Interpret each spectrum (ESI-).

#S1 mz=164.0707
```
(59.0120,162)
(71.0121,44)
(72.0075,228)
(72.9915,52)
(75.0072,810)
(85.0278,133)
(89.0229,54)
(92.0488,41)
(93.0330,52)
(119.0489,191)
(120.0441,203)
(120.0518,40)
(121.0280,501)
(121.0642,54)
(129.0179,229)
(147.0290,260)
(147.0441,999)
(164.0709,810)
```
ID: Likely Phenylalanine, NC(Cc1ccccc1)C(=O)O or a close isomer (C9H11NO2, [M-H]-). Likely class: Carboxylic acids and derivatives. Retention time: 2.7 min. CE 30.
Possible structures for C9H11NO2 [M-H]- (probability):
Phenylalanine, NC(Cc1ccccc1)C(=O)O (48%)
not listed (52%)
Peak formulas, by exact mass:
164.0709 C9H10NO2- precursor
147.0441 C9H7O2- loss of NH3
121.0642 C8H9O- loss of HNCO
121.0280 C7H5O2- loss of C2H5N
120.0441 C7H6NO- loss of C2H4O
119.0489 C8H7O- loss of CH3NO
93.0330 C6H5O- loss of C3H5NO
92.0488 C6H6N- loss of C3H4O2
85.0278 C4H5O2- loss of C5H5N
72.0075 C2H2NO2- loss of C7H8
71.0121 C3H3O2- loss of C6H7N
59.0120 C2H3O2-

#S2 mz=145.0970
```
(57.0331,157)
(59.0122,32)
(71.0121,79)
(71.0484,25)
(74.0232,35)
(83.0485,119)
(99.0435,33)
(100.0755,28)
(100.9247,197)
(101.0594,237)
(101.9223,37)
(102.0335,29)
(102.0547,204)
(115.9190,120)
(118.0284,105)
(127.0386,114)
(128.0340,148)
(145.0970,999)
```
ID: Ion C6H13N2O2-, likely [M-H]- of C6H14N2O2; structure open. A better scan would help confirm this. The spectrum may be mixed. Retention time: 2.7 min. CE 30.
Peak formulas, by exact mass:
145.0970 C6H13N2O2- precursor
102.0547 C4H8NO2- loss of C2H5N
101.0594 C5H9O2- loss of CH4N2
100.0755 C5H10NO- loss of CH3NO
99.0435 C5H7O2- loss of CH6N2
83.0485 C5H7O- loss of CH6N2O
74.0232 C2H4NO2- loss of C4H9N
71.0484 C4H7O- loss of C2H6N2O
71.0121 C3H3O2- loss of C3H10N2
59.0122 C2H3O2- loss of C4H10N2
57.0331 C3H5O- loss of C3H8N2O

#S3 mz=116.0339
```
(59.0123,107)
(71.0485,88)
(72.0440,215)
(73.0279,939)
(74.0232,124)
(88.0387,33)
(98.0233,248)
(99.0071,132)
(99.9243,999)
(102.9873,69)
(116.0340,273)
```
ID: Ion C4H6NO3-, likely [M-H]- of C4H7NO3; structure open. The spectrum may be mixed. Retention time: 2.7 min. CE 30.
Possible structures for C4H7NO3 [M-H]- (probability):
Succinamic acid, NC(=O)CCC(=O)O (30%)
3-amino-2-methyl-3-oxopropanoic acid, CC(C(N)=O)C(=O)O (5%)
not listed (65%)
Peak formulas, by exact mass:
116.0340 C4H6NO3- precursor
99.0071 C4H3O3- loss of NH3
98.0233 C4H4NO2- loss of H2O
74.0232 C2H4NO2- loss of C2H2O
73.0279 C3H5O2- loss of HNCO
72.0440 C3H6NO- loss of CO2
59.0123 C2H3O2- loss of C2H3NO

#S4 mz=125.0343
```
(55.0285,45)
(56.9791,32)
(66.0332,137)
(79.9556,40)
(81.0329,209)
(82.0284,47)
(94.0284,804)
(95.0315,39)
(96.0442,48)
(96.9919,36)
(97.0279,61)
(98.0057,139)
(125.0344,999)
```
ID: Ion C5H5N2O2-, likely [M-H]- of C5H6N2O2; structure open. Retention time: 2.7 min. CE 30.

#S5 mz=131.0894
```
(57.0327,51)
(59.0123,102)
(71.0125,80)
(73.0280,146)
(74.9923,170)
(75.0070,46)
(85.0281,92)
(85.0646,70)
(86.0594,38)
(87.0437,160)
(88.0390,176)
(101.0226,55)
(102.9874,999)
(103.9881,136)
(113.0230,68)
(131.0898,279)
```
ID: No formula scored well. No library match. The spectrum may be mixed. Retention time: 2.7 min. CE 30.

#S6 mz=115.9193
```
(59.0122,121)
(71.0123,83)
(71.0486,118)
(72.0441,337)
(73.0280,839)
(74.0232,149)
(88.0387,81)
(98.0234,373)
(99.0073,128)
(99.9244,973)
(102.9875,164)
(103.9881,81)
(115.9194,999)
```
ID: No formula scored well. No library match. The spectrum may be mixed. Retention time: 2.8 min. CE 30.

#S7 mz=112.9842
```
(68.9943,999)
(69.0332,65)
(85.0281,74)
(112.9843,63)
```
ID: [M-H]- of C2HF3O2, probably Trifluoroacetic acid, O=C(O)C(F)(F)F. Likely class: Carboxylic acids and derivatives. Retention time: 2.7 min. CE 30.
Possible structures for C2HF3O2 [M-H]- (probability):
Trifluoroacetic acid, O=C(O)C(F)(F)F (82%)
not listed (18%)
Peak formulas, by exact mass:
112.9843 C2F3O2- precursor
68.9943 CF3- loss of CO2

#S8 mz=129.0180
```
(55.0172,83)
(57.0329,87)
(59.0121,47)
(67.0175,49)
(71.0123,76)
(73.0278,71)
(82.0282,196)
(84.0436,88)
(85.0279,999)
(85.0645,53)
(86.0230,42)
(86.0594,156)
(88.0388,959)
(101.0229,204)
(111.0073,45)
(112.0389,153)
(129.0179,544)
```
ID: The ion is C5H5O4-. The spectrum may be mixed. Retention time: 2.7 min. CE 30.

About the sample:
Species: Mus musculus
MS platform: Thermo Q Exactive Orbitrap
Material: kidney
Strain: C57BL/6
Time: day 21 after surgery
Treatment: sham surgery
Method: negative mode
Run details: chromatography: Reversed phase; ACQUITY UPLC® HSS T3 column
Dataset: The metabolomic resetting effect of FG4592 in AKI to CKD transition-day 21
